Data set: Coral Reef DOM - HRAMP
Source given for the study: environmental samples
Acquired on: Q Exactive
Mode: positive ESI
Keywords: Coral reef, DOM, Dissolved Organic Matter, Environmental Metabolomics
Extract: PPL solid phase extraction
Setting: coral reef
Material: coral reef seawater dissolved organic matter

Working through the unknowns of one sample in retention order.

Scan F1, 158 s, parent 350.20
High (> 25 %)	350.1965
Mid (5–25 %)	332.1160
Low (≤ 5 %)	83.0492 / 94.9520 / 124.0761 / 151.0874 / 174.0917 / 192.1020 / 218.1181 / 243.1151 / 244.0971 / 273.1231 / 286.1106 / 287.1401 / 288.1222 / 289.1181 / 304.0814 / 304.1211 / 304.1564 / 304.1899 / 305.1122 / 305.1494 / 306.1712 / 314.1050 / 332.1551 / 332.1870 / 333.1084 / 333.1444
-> Low-mass fragments fit 124.0761 C7H10NO+.

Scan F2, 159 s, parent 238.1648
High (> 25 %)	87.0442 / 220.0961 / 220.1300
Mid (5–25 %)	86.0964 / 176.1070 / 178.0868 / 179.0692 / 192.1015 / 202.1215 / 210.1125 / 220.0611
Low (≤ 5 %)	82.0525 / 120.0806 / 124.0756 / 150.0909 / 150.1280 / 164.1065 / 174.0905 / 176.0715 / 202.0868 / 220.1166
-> Low-mass fragments fit 86.0964 C5H12N+.

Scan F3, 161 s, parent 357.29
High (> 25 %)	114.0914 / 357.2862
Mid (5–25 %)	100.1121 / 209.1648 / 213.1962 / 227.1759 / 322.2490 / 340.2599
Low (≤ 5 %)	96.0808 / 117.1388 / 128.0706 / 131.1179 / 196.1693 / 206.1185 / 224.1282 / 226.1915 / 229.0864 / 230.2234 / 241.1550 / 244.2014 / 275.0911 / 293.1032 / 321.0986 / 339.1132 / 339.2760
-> Low-mass fragments fit 117.1388 C6H17N2+, 100.1121 C6H14N+, 96.0808 C6H10N+.

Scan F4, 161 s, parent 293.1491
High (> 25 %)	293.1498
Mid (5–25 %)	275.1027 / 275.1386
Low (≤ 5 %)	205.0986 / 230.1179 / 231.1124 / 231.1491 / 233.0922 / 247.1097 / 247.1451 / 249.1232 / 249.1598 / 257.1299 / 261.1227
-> Unknown.

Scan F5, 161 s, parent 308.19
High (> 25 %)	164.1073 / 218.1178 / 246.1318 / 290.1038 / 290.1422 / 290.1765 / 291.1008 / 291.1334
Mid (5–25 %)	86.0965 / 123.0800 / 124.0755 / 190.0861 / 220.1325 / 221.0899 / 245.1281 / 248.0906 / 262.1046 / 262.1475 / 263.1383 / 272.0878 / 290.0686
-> Low-mass fragments fit 86.0965 C5H12N+. Commonly read as 86.0965 (leucine or isoleucine immonium), though other structures fit.

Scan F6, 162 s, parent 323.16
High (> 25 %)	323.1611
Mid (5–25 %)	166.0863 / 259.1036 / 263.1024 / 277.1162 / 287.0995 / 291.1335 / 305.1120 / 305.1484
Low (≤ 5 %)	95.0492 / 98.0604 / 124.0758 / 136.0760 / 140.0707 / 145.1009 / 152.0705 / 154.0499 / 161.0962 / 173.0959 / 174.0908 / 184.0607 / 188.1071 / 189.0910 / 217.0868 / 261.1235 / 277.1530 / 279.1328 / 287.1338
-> Low-mass fragments fit 145.1009 C11H13+, 136.0760 C8H10NO+, 98.0604 C5H8NO+.

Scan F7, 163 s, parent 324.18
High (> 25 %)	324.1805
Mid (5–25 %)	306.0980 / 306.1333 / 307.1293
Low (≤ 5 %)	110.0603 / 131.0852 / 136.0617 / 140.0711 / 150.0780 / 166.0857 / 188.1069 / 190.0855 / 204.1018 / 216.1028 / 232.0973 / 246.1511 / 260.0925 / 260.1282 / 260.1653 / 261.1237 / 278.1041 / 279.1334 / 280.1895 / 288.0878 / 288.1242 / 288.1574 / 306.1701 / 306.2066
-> Low-mass fragments fit 140.0711 C7H10NO2+, 131.0852 C10H11+, 110.0603 C6H8NO+.

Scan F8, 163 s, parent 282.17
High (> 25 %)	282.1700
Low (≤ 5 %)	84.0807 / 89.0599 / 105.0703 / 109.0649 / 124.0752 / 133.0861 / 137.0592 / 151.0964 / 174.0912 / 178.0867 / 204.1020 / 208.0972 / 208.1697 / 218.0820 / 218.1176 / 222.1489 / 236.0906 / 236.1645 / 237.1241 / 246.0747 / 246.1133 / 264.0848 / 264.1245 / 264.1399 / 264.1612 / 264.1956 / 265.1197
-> Low-mass fragments fit 133.0861 C6H13O3+, 105.0703 C8H9+, 89.0599 C4H9O2+, 84.0807 C5H10N+. Commonly read as 133.0861 (polyethylene glycol unit), 89.0599 (polyethylene glycol unit), 84.0807 (lysine or pipecolate immonium), though other structures fit.

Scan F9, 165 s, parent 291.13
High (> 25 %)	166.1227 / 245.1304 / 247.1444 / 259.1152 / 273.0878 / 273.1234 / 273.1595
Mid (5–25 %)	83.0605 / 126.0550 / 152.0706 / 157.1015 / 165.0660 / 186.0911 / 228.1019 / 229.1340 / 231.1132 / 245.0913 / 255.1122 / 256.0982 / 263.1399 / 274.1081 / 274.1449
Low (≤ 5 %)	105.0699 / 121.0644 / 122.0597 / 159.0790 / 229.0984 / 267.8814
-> Low-mass fragments fit 83.0605 C4H7N2+.

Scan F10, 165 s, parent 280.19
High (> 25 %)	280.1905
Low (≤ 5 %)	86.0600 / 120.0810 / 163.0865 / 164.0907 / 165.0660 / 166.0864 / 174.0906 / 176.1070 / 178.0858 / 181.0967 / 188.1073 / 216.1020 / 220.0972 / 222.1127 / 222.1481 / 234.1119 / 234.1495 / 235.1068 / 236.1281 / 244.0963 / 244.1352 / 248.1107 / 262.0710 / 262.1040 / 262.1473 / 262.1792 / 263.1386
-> Low-mass fragments fit 120.0810 C8H10N+, 86.0600 C4H8NO+. Commonly read as 120.0810 (phenylalanine immonium), though other structures fit.

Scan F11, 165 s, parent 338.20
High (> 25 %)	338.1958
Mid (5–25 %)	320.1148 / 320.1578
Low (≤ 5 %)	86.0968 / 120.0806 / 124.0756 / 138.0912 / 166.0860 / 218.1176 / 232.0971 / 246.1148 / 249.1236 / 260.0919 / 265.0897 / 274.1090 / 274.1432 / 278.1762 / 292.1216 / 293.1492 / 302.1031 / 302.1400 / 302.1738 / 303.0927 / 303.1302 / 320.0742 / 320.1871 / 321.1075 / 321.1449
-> Probably not a sample metabolite as such: iron adduct ion, FeC15H35N2ONa+.

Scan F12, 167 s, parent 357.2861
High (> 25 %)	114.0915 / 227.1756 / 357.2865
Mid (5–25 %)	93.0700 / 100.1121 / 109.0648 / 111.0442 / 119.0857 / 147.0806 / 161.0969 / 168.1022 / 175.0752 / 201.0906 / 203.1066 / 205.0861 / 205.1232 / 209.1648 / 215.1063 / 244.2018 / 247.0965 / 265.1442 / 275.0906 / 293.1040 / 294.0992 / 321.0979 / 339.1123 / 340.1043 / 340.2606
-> Low-mass fragments fit 119.0857 C9H11+, 111.0442 C6H7O2+, 100.1121 C6H14N+, 93.0700 C7H9+.

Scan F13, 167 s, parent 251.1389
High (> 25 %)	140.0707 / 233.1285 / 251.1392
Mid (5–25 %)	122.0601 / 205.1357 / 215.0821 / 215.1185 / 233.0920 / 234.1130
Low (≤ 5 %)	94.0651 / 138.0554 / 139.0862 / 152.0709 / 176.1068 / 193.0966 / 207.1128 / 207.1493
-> Low-mass fragments fit 138.0554 C7H8NO2+.

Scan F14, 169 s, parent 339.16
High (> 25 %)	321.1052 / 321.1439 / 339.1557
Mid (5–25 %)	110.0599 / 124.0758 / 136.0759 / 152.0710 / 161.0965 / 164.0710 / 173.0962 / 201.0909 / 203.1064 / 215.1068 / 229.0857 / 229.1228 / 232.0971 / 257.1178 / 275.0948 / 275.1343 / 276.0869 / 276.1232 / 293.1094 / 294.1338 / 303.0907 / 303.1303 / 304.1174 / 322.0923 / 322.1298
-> Probably not a sample metabolite as such: calcium adduct ion, CaC15H27N2O4+.

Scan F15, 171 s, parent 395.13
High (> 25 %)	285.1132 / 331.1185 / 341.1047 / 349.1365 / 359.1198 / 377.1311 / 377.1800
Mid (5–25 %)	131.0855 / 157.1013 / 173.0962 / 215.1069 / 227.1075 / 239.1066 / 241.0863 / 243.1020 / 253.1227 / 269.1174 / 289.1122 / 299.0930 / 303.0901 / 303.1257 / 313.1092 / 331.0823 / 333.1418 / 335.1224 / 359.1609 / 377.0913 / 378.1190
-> Low-mass fragments fit 157.1013 C12H13+, 131.0855 C10H11+.

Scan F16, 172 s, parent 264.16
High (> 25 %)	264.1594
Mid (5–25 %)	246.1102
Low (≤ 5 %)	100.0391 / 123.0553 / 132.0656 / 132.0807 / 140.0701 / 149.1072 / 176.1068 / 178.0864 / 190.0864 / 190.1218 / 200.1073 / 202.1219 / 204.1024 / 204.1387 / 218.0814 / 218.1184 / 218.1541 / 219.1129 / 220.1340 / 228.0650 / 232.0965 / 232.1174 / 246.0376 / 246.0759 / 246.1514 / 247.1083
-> Low-mass fragments fit 132.0807 C9H10N+, 132.0656 C5H10NO3+, 100.0391 C4H6NO2+.

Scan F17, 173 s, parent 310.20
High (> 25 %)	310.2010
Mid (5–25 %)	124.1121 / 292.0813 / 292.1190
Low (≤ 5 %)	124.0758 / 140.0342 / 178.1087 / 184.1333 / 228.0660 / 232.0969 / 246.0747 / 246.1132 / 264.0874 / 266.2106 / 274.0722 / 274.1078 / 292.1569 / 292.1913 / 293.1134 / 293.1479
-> Low-mass fragments fit 140.0342 C6H6NO3+, 124.1121 C8H14N+.

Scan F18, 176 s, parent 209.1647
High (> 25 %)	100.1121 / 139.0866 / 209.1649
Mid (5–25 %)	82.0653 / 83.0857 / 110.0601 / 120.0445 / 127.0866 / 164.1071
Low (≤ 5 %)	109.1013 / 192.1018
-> Low-mass fragments fit 100.1121 C6H14N+, 83.0857 C6H11+, 82.0653 C5H8N+.

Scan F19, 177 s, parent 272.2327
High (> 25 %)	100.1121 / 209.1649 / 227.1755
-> Low-mass fragments fit 100.1121 C6H14N+.
